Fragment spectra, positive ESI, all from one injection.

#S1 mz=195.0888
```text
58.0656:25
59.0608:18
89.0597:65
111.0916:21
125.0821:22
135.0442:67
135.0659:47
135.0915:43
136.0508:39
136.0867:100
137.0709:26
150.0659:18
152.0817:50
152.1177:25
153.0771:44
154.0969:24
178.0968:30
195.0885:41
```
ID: C8H11N4O2+; most likely C8H10N4O2 as [M+H]+. No structure assigned. Confidence 0.87. Eluted at 435 s.
Candidates for C8H10N4O2 [M+H]+, with the chance of each: CC(=O)Nc1cc(NC(C)=O)ncn1, p=10%; something else, p=90%
Peak assignments: 58.0656 = C3H8N+; 59.0608 = C2H7N2+; 111.0916 = C6H11N2+ (loss of C2N2O2); 125.0821 = C5H9N4+ (loss of C3H2O2); 135.0659 = C6H7N4+ (loss of C2H4O2); 136.0508 = C6H6N3O+ (loss of C2H5NO); 136.0867 = C7H10N3+ (loss of CHNO2); 137.0709 = C7H9N2O+ (loss of CH2N2O); 150.0659 = C7H8N3O+ (loss of CH3NO); 152.0817 = C7H10N3O+ (loss of HNCO); 153.0771 = C6H9N4O+ (loss of C2H2O); 195.0885 = C8H11N4O2+ (precursor)

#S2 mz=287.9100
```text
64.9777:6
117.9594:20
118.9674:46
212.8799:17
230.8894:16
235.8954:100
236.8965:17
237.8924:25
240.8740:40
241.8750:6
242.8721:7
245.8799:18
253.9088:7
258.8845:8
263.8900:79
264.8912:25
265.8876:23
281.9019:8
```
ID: Reads as inorganic or metal-containing ion. Confidence 0.80. Eluted at 441 s.

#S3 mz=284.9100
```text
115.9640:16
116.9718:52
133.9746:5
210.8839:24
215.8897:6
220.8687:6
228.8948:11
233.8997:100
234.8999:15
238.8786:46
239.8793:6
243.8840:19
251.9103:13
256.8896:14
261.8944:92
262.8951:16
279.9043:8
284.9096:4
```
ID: Reads as inorganic or metal-containing ion. Confidence 0.80. Eluted at 439 s.

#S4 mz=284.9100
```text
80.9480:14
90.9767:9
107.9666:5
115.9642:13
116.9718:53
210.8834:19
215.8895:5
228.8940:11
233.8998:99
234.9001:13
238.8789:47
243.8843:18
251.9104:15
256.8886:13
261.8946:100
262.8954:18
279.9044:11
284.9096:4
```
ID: Reads as inorganic or metal-containing ion. Confidence 0.80. Eluted at 449 s.

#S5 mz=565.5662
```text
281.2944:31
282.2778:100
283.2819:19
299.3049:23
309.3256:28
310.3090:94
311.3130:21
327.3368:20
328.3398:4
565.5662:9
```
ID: [M+H]+ of C36H72N2O2; probably N-[2-(hexadecanoylamino)ethyl]octadecanamide, CCCCCCCCCCCCCCCCCC(=O)NCCNC(=O)CCCCCCCCCCCCCCC or a near isomer. Likely class: Fatty Acyls. Confidence 0.73. Eluted at 437 s.
Candidates for C36H72N2O2 [M+H]+, with the chance of each: N-[2-(hexadecanoylamino)ethyl]octadecanamide, CCCCCCCCCCCCCCCCCC(=O)NCCNC(=O)CCCCCCCCCCCCCCC, p=73%; something else, p=27%
Peak assignments: 281.2944 = C18H37N2+; 282.2778 = C18H36NO+; 299.3049 = C18H39N2O+; 309.3256 = C20H41N2+; 310.3090 = C20H40NO+; 327.3368 = C20H43N2O+; 565.5662 = C36H73N2O2+ (precursor)

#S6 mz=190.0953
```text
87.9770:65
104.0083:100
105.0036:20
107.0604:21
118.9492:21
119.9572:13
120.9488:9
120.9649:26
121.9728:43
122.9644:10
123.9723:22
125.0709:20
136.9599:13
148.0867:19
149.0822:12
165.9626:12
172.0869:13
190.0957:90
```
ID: Low-mass fragments fit 107.0604 C6H7N2+. Eluted at 442 s.

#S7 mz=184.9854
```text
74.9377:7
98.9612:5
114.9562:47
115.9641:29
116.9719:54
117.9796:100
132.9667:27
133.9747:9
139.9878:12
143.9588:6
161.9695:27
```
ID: Reads as inorganic or metal-containing ion. Confidence 0.80. Eluted at 451 s.

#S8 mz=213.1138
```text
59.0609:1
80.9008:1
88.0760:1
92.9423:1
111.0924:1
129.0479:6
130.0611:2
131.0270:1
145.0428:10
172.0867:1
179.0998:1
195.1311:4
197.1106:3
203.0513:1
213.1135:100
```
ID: Low-mass fragments fit 111.0924 C6H11N2+, 59.0609 C2H7N2+. Eluted at 449 s.

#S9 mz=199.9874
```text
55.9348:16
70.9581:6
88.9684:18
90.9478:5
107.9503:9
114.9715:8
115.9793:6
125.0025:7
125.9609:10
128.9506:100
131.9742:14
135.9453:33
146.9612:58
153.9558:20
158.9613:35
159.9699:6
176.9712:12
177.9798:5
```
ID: Reads as inorganic or metal-containing ion. Confidence 0.80. Eluted at 478 s.

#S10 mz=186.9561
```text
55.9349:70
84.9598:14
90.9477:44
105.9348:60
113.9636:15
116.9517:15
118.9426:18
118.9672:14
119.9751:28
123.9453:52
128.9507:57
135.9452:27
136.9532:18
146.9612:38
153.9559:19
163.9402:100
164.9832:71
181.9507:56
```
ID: Reads as inorganic or metal-containing ion. Confidence 0.80. Eluted at 479 s.

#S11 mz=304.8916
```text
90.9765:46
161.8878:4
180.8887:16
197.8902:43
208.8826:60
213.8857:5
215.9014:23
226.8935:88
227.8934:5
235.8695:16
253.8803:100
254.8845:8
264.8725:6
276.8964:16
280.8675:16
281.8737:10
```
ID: Reads as inorganic or metal-containing ion. Confidence 0.80. Eluted at 481 s.

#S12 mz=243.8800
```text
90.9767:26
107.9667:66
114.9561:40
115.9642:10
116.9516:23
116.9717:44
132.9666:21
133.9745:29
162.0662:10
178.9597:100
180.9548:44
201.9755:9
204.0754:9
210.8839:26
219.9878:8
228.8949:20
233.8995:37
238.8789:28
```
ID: Reads as inorganic or metal-containing ion. Confidence 0.80. Eluted at 438 s.

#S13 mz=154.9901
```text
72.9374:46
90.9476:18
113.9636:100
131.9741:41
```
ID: Reads as inorganic or metal-containing ion. Confidence 0.80. Eluted at 475 s.

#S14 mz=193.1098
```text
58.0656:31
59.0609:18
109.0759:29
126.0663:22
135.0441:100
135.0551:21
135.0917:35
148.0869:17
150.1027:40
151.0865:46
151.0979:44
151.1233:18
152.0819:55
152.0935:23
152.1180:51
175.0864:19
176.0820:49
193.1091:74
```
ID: Best ion formula, uncertain: C9H13N4O+. Another ion of the same compound would help confirm this. Confidence 0.75. Eluted at 449 s.
Peak assignments: 58.0656 = C3H8N+; 59.0609 = C2H7N2+; 109.0759 = C6H9N2+ (loss of C3H4N2O); 126.0663 = C5H8N3O+ (loss of C4H5N); 135.0551 = C7H7N2O+ (loss of C2H6N2); 135.0917 = C8H11N2+ (loss of CH2N2O); 148.0869 = C8H10N3+ (loss of CH3NO); 150.1027 = C8H12N3+ (loss of HNCO); 151.0865 = C8H11N2O+ (loss of CH2N2); 151.0979 = C7H11N4+ (loss of C2H2O); 152.0819 = C7H10N3O+ (loss of C2H3N); 152.0935 = C8H12N2O+•; 176.0820 = C9H10N3O+ (loss of NH3); 193.1091 = C9H13N4O+ (precursor)

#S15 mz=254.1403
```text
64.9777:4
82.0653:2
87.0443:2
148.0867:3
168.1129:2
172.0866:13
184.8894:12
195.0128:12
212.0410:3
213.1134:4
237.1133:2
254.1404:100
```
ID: Best ion formula, uncertain: C14H16N5+. This spectrum alone may not be enough to confirm it. Eluted at 453 s.

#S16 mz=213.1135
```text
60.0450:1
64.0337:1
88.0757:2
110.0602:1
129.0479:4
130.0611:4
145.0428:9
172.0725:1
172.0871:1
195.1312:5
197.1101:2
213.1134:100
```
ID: Low-mass fragments fit 60.0450 C2H6NO+. Eluted at 439 s.

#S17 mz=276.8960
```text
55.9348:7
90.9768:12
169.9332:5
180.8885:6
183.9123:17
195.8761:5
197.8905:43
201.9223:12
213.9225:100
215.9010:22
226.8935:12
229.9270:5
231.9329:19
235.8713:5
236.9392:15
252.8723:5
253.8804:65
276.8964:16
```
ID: Reads as inorganic or metal-containing ion. Confidence 0.80. Eluted at 480 s.

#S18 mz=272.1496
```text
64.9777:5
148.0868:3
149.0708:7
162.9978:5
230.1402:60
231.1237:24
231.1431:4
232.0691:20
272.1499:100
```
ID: Best ion formula, uncertain: C14H18N5O+. Another ion of the same compound would help confirm this. Confidence 0.61. Eluted at 452 s.
Peak assignments: 148.0868 = C8H10N3+; 149.0708 = C8H9N2O+; 230.1402 = C12H16N5+ (loss of C2H2O); 231.1237 = C12H15N4O+ (loss of C2H3N); 272.1499 = C14H18N5O+ (precursor)

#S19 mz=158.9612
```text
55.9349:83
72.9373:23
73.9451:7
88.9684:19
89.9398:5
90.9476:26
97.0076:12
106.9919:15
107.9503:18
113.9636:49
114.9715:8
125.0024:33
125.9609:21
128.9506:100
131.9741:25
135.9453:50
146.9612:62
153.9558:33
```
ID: Reads as inorganic or metal-containing ion. Confidence 0.80. Eluted at 476 s.

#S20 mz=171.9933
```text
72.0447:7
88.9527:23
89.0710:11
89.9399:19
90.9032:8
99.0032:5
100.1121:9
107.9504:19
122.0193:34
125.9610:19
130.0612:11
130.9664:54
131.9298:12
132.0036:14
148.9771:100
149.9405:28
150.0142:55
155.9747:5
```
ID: Reads as inorganic or metal-containing ion. Confidence 0.80. Eluted at 470 s.

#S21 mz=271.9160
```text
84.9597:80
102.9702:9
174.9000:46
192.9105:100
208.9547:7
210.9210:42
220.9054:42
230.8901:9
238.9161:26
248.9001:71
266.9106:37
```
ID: Reads as inorganic or metal-containing ion. Confidence 0.80. Eluted at 477 s.

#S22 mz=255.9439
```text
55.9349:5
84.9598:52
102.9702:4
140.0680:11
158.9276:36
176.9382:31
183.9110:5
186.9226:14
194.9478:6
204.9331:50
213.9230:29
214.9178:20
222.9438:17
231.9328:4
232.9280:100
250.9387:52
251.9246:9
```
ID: Reads as inorganic or metal-containing ion. Confidence 0.80. Eluted at 479 s.

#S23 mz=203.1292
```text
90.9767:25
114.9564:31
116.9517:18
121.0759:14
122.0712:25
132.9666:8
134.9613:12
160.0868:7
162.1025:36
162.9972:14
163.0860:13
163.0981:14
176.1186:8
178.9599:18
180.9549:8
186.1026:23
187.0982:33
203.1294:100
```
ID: The ion is C11H15N4+. This scan alone may not settle the call. Confidence 0.94. Eluted at 447 s.
Peak assignments: 121.0759 = C7H9N2+ (loss of C4H6N2); 122.0712 = C6H8N3+ (loss of C5H7N); 160.0868 = C9H10N3+ (loss of C2H5N); 162.1025 = C9H12N3+ (loss of C2H3N); 163.0981 = C8H11N4+ (loss of C3H4); 176.1186 = C10H14N3+ (loss of HCN); 186.1026 = C11H12N3+ (loss of NH3); 187.0982 = C10H11N4+ (loss of CH4); 203.1294 = C11H15N4+ (precursor)

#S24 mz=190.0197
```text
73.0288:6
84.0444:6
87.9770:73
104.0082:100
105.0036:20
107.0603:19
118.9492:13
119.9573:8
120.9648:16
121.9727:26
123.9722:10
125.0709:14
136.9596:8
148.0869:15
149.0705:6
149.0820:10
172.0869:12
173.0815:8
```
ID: Not annotated. Eluted at 452 s.

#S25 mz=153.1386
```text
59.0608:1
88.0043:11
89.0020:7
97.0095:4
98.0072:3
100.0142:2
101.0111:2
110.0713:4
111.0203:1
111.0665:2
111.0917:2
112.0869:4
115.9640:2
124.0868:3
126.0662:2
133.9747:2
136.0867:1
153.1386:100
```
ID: Best ion formula, uncertain: C9H17N2+. This spectrum alone may not be enough to confirm it. Eluted at 450 s.

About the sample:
Mass spectrometer: Q Exactive
Run type: blank
Data set: ONR MouseStudy
